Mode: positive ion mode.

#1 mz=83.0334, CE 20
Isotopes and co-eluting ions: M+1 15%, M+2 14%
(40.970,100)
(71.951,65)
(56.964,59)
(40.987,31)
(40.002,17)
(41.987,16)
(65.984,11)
Likely inorganic or metal-containing ion. Confidence 0.80. Eluted at 43 s.

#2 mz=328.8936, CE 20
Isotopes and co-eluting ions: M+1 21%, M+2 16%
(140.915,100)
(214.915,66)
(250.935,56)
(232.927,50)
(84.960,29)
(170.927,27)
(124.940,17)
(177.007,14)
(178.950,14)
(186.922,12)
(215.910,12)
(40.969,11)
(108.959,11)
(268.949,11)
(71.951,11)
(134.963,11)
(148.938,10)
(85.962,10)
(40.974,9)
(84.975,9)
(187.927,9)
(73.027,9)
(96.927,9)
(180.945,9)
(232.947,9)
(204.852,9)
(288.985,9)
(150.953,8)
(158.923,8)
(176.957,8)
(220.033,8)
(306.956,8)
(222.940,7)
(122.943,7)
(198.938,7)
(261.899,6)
Likely inorganic or metal-containing ion. Confidence 0.65. Eluted at 43 s.

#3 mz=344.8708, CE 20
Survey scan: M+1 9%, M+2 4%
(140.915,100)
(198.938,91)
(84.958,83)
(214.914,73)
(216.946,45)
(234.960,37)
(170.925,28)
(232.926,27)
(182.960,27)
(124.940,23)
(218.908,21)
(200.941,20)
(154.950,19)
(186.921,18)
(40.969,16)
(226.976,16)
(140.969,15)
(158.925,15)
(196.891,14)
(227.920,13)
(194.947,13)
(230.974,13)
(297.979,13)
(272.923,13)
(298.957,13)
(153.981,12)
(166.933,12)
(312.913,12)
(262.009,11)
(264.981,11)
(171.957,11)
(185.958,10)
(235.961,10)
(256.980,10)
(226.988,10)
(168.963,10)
Likely inorganic or metal-containing ion. Confidence 0.65. Eluted at 44 s.

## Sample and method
Sample origin: Homo sapiens
Acquired on: Bruker TIMS tof MS
Preparation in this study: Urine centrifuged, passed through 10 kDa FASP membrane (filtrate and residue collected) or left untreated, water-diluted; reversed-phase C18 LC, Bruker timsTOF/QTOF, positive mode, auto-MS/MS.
Sample: extract: FASP filtrate; material: urine; factor: Metabolite peak Area; chromatography: Reversed phase; Bruker Intensity Solo 1.8 C18-2 (2.1 × 100 mm 1.8 μm 90 Å); sample source: Urine
Dataset: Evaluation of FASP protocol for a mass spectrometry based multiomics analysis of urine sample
